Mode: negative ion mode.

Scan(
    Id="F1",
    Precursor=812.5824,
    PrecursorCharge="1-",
    peak_list=[(349.276, 999, "C22H37O3-"), (283.265, 385, "C18H35O2-"), (812.582, 354, "precursor"), (350.279, 78), (78.959, 48, "O3P-"), (140.012, 39)]
)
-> Best ion formula, uncertain: C45H83NO9P-. Confidence 0.75. RT = 9.0 min Energy setting: 28.

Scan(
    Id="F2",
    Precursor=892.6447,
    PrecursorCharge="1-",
    peak_list=[(832.624, 999, "C49H87NO7P-"), (327.234, 327, "C22H31O2-"), (892.635, 202, "precursor"), (283.242, 197, "C21H31-"), (833.627, 184), (522.393, 167, "C27H57NO6P-"), (78.959, 104, "O3P-"), (303.233, 76, "C20H31O2-"), (504.386, 55), (365.344, 49, "C24H45O2-"), (168.044, 43, "C4H11NO4P-"), (152.996, 41, "C3H6O5P-"), (229.196, 38), (339.325, 31), (328.236, 30)]
)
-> Likely the lipid PC O-42:6 (C50H90NO7P, [M+HCOO]-). Confidence 0.75. RT = 9.0 min Energy setting: 28.

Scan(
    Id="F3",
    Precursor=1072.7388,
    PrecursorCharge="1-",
    peak_list=[(1072.739, 999, "precursor"), (255.233, 420, "C16H31O2-"), (327.234, 167, "C22H31O2-"), (283.243, 100, "C21H31-"), (78.959, 95, "O3P-"), (152.996, 63, "C3H6O5P-"), (450.240, 28), (506.270, 24), (229.196, 20, "C17H25-"), (256.236, 20), (96.970, 17, "H2O4P-"), (762.510, 16)]
)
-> Ion C65H103NO9P-, likely [M-H]- of C65H104NO9P; structure open. Confidence 0.97. RT = 9.0 min Energy setting: 28.
Possible structures for C65H104NO9P [M-H]- (probability): CCC=CCC=CCC=CCC=CCC=CCC=CCCC(=O)NCCOP(=O)(O)OCC(COC(=O)CCCCCCCCCCCCCCC)OC(=O)CCC=CCC=CCC=CCC=CCC=CCC=CCC (0.30); CCC=CCC=CCC=CCC=CCC=CCC=CCCC(=O)NCCOP(=O)(O)OCC(COC(=O)CCC=CCC=CCC=CCC=CCC=CCC=CCC)OC(=O)CCCCCCCCCCCCCCC (0.13); other (0.57)

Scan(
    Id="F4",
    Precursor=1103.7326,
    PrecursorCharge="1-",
    peak_list=[(1103.734, 999, "precursor"), (327.234, 345, "C22H31O2-"), (255.233, 199, "C16H31O2-"), (283.244, 192, "C21H31-"), (229.197, 43, "C17H25-"), (152.996, 35, "C3H6O5P-"), (328.237, 24), (300.952, 22), (78.959, 17, "O3P-"), (249.187, 15, "C16H25O2-"), (284.247, 13), (177.166, 12)]
)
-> Tentatively CCC=CCC=CCC=CCC=CCC=CCC=CCCC(=O)OCC(COP(=O)(O)OCC(CO)OC(=O)CCCCCCCCCCCCCCC)OC(=O)CCC=CCC=CCC=CCC=CCC=CCC=CCC or a related isomer (C66H105O11P, [M-H]-). Confidence 0.52. RT = 9.0 min Energy setting: 28.
Possible structures for C66H105O11P [M-H]- (probability): CCC=CCC=CCC=CCC=CCC=CCC=CCCC(=O)OCC(COP(=O)(O)OCC(CO)OC(=O)CCCCCCCCCCCCCCC)OC(=O)CCC=CCC=CCC=CCC=CCC=CCC=CCC (0.42); CCC=CCC=CCC=CCC=CCC=CCC=CCCC(=O)OC(CO)COP(=O)(O)OCC(COC(=O)CCCCCCCCCCCCCCC)OC(=O)CCC=CCC=CCC=CCC=CCC=CCC=CCC (0.19); CCC=CCC=CCC=CCC=CCC=CCC=CCCC(=O)OCC(COP(=O)(O)OCC(CO)OC(=O)CCCCCCCC=CCC=CCC=CCC)OC(=O)CCCCCCCCCC=CCC=CCC=CCC (0.10); CCC=CCC=CCC=CCC=CCC=CCC=CCCC(=O)OC(COC(=O)CCCC=CCC=CCC=CCC=CCC=CCC)COP(=O)(O)OCC(CO)OC(=O)CCCCCCCC=CCCCCCCCC (0.04); CCC=CCC=CCC=CCC=CCC=CCC=CCCC(=O)OC(COC(=O)CCCCCCCC=CCCCCCCCC)COP(=O)(O)OCC(CO)OC(=O)CCCC=CCC=CCC=CCC=CCC=CCC (0.03); other (0.22)

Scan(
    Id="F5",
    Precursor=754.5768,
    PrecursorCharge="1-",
    peak_list=[(279.233, 999, "C18H31O2-"), (754.577, 386, "precursor"), (309.281, 161, "C20H37O2-"), (307.265, 141, "C20H35O2-"), (335.297, 111, "C22H39O2-"), (78.959, 77, "O3P-"), (280.237, 73), (140.012, 71, "C2H7NO4P-"), (492.346, 50, "C25H51NO6P-"), (196.039, 31), (281.249, 30)]
)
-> Likely the lipid PE O-38:3 (C43H82NO7P, [M-H]-). Confidence 0.86. RT = 9.1 min Energy setting: 28.

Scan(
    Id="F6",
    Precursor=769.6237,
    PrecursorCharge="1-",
    peak_list=[(140.012, 999, "C2H7NO4P-"), (78.959, 816, "O3P-"), (769.626, 759, "precursor"), (300.949, 96), (279.233, 89, "C18H31O2-"), (283.265, 59, "C18H35O2-"), (300.991, 52), (307.268, 41), (98.076, 31)]
)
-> Likely the lipid PE-Cer 42:2;O2 (C44H87N2O6P, [M-H]-). Confidence 0.83. RT = 9.3 min Energy setting: 28.

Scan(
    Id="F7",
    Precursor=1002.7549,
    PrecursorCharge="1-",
    peak_list=[(1002.750, 999, "precursor"), (303.234, 784, "C20H31O2-"), (255.233, 365, "C16H31O2-"), (281.249, 206, "C18H33O2-"), (78.959, 105, "O3P-"), (283.265, 92, "C18H35O2-"), (259.243, 83, "C19H31-"), (152.996, 59, "C3H6O5P-"), (304.237, 55), (300.975, 30), (329.249, 24)]
)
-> Tentatively CCC=CCC=CCC=CCC=CCCCCCCC(=O)OC(COC(=O)CCCCCCCCCC=CCCCCCC)COP(=O)(O)OCCNC(=O)CCCCCCCCCCCCCCC or a related isomer (C59H106NO9P, [M-H]-). Likely class: Glycerophospholipids. Confidence 0.52. RT = 9.3 min Energy setting: 28.
Possible structures for C59H106NO9P [M-H]- (probability): CCC=CCC=CCC=CCC=CCCCCCCC(=O)OC(COC(=O)CCCCCCCCCC=CCCCCCC)COP(=O)(O)OCCNC(=O)CCCCCCCCCCCCCCC (0.08); CCC=CCC=CCC=CCC=CCCCCCCC(=O)OCC(COP(=O)(O)OCCNC(=O)CCCCCCCCCCCCCCC)OC(=O)CCCCCCCC=CCCCCCCCC (0.06); CCCCCC=CCC=CCC=CCC=CCCCC(=O)OC(COC(=O)CCCCCCCCCCCCCCC)COP(=O)(O)OCCNC(=O)CCCCCCCC=CCCCCCCCC (0.05); other (0.81)

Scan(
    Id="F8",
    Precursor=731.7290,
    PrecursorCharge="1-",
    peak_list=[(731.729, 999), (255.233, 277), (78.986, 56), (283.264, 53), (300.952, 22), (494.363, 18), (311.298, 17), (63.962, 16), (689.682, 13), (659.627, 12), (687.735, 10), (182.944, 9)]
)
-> Candidate ion formulas, none certain: C49H95O3-, score 0.59. If right, neutral C49H96O3, [M-H]-. Assuming C49H95O3-: main product ions: 689.682 C46H89O3-, 283.264 C18H35O2-, 255.233 C16H31O2-. RT = 9.4 min Energy setting: 28.

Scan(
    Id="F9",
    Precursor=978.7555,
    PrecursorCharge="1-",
    peak_list=[(279.233, 999, "C18H31O2-"), (978.754, 982, "precursor"), (255.233, 375, "C16H31O2-"), (281.249, 277, "C18H33O2-"), (305.249, 89, "C20H33O2-"), (280.237, 73), (78.959, 62, "O3P-"), (283.264, 45, "C18H35O2-"), (256.237, 38), (152.996, 37), (253.216, 35)]
)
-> Ion C57H105NO9P-, likely [M-H]- of C57H106NO9P; structure open. Confidence 0.96. RT = 9.4 min Energy setting: 28.
Possible structures for C57H106NO9P [M-H]- (probability): CCCCCC=CCC=CCCCCCCCC(=O)OC(COC(=O)CCCCCCCCCCCCCCC)COP(=O)(O)OCCNC(=O)CCCCCCCCCC=CCCCCCC (0.19); other (0.81)

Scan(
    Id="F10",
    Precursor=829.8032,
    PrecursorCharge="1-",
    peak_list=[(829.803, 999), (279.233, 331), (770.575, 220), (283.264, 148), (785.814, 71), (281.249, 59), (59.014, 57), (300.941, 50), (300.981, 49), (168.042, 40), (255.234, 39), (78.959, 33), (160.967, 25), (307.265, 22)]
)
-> Neutral losses: CO2 to 785.814. Fragments with one fitting formula: 59.014 C2H3O2-. RT = 9.4 min Energy setting: 28.

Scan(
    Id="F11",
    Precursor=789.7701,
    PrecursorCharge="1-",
    peak_list=[(789.772, 999, "precursor"), (771.761, 107, "C52H99O3-"), (283.267, 52), (727.771, 36, "C51H99O-"), (327.235, 32), (772.771, 18), (300.945, 16), (325.312, 13, "C21H41O2-"), (300.989, 11), (281.250, 10, "C18H33O2-"), (140.012, 8), (59.014, 8, "C2H3O2-"), (729.715, 8, "C49H93O3-"), (326.316, 8), (196.038, 7), (78.959, 7), (87.865, 6), (143.035, 6, "C6H7O4-")]
)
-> Ion C52H101O4-, likely [M-H]- of C52H102O4; structure open. Confidence 0.82. RT = 9.4 min Energy setting: 28.
Possible structures for C52H102O4 [M-H]- (probability): dopentacontanedioic acid, O=C(O)CCCCCCCCCCCCCCCCCCCCCCCCCCCCCCCCCCCCCCCCCCCCCCCCCCC(=O)O (0.13); 2,2-bis(20-methylhenicosyl)octanedioic acid, CC(C)CCCCCCCCCCCCCCCCCCCC(CCCCCCCCCCCCCCCCCCCC(C)C)(CCCCCC(=O)O)C(=O)O (0.06); other (0.81)

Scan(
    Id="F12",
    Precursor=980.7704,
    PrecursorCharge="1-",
    peak_list=[(279.233, 999, "C18H31O2-"), (980.766, 605, "precursor"), (283.265, 265, "C18H35O2-"), (300.964, 197), (255.235, 131), (281.248, 89, "C18H33O2-"), (78.959, 59, "O3P-"), (280.237, 59), (279.200, 46)]
)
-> Ion C57H107NO9P-, likely [M-H]- of C57H108NO9P; structure open. Likely class: Glycerophospholipids. Confidence 0.81. RT = 9.5 min Energy setting: 28.
Possible structures for C57H108NO9P [M-H]- (probability): CCCCCC=CCC=CCCCCCCCC(=O)OCC(COP(=O)(O)OCCNC(=O)CCCCCCCCCCCCCCC)OC(=O)CCCCCCCCCCCCCCCCC (0.15); other (0.85)

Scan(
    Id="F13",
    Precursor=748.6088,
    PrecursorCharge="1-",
    peak_list=[(112.986, 999, "C2F3O2-"), (68.995, 401, "CF3-"), (279.233, 245, "C18H31O2-"), (300.963, 106), (280.238, 44), (329.251, 35)]
)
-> Likely the lipid Cer 41:1;O2 (C41H81NO3, [M+CF3COO]-). This ion alone may not settle the call. Confidence 0.87. RT = 9.5 min Energy setting: 28.

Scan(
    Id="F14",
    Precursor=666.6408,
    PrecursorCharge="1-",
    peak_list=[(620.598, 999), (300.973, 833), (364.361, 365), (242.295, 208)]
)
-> Best ion formula, uncertain: C42H84NO4-. RT = 9.6 min Energy setting: 28.

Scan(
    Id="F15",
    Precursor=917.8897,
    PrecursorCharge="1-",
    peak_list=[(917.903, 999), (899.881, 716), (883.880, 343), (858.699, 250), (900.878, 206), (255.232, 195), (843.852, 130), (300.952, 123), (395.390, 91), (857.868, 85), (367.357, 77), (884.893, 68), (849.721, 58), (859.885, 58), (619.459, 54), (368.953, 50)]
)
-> Neutral losses: H2O to 899.881, C2H4O2 to 857.868. RT = 9.6 min Energy setting: 28.

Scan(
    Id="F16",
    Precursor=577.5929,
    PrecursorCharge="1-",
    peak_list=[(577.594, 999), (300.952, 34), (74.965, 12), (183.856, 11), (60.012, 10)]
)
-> Reads as inorganic or metal-containing ion. Confidence 0.65. RT = 9.7 min Energy setting: 28.

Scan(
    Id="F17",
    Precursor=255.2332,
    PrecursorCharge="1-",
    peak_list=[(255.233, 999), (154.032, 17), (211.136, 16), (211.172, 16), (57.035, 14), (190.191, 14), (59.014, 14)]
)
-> Best ion formula, uncertain: C16H31O2-. RT = 9.7 min Energy setting: 28.

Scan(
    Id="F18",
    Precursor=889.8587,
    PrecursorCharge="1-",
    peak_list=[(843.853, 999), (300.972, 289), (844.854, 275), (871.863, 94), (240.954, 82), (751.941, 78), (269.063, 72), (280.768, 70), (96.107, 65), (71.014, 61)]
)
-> Neutral losses: CH2O2 to 843.853. Fragments with one fitting formula: 71.014 C3H3O2-. RT = 9.7 min Energy setting: 28.

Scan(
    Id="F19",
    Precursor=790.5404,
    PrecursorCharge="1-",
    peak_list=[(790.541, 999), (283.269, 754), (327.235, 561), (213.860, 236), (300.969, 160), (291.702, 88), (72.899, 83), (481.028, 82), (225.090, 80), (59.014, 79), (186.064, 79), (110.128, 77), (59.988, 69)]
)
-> Best ion formula, uncertain: C45H77NO8P-. RT = 9.8 min Energy setting: 28.

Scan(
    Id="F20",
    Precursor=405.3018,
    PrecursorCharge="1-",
    peak_list=[(255.233, 999, "C16H31O2-"), (300.981, 374), (149.060, 300, "C9H9O2-"), (300.937, 214), (125.061, 108, "C7H9O2-"), (345.279, 97, "C23H37O2-"), (256.237, 94), (120.910, 88), (102.954, 74), (89.045, 66)]
)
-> Composition C25H41O4-; not identified further. A better scan would help confirm this. Confidence 0.96. RT = 9.8 min Energy setting: 28.

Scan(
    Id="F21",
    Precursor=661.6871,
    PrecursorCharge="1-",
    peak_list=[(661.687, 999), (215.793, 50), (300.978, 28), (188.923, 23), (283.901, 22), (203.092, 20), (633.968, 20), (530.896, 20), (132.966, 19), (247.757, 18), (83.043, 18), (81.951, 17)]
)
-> Reads as inorganic or metal-containing ion. Confidence 0.65. RT = 9.9 min Energy setting: 28.

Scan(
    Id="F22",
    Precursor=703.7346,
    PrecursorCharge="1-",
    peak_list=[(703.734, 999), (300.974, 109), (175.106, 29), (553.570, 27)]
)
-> Best ion formula, uncertain: C48H95O2-. RT = 10.0 min Energy setting: 28.

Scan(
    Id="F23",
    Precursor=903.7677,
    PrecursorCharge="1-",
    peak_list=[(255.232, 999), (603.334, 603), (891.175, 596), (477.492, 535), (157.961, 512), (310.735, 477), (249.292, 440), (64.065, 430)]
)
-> Best ion formula, uncertain: C56H103O8-. Some main peaks are unassigned, so the spectrum may be mixed. RT = 10.2 min Energy setting: 28.

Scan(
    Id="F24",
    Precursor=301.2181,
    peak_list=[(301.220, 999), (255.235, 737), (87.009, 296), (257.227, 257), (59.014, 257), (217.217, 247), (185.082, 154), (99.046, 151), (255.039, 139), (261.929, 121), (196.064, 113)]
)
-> Fragments with one fitting formula: 99.046 C5H7O2-, 87.009 C3H3O3-, 59.014 C2H3O2-. The spectrum may be mixed. RT = 10.2 min Energy setting: 28.

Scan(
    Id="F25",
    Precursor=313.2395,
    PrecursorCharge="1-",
    peak_list=[(313.239, 999, "precursor"), (75.008, 338, "C2H3O3-"), (255.197, 145, "C15H27O3-"), (216.168, 125), (59.014, 119, "C2H3O2-"), (295.229, 117, "C18H31O3-"), (255.230, 110), (57.035, 91, "C3H5O-"), (87.009, 73, "C3H3O3-"), (300.952, 72), (282.049, 70), (269.173, 64), (139.077, 60, "C8H11O2-"), (73.028, 58)]
)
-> Best ion formula, uncertain: C18H33O4-. Confidence 0.57. The spectrum may be mixed. RT = 10.5 min Energy setting: 28.

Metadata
Species: Mus musculus
Mass spectrometer: Thermo Q Exactive HF hybrid Orbitrap
Sample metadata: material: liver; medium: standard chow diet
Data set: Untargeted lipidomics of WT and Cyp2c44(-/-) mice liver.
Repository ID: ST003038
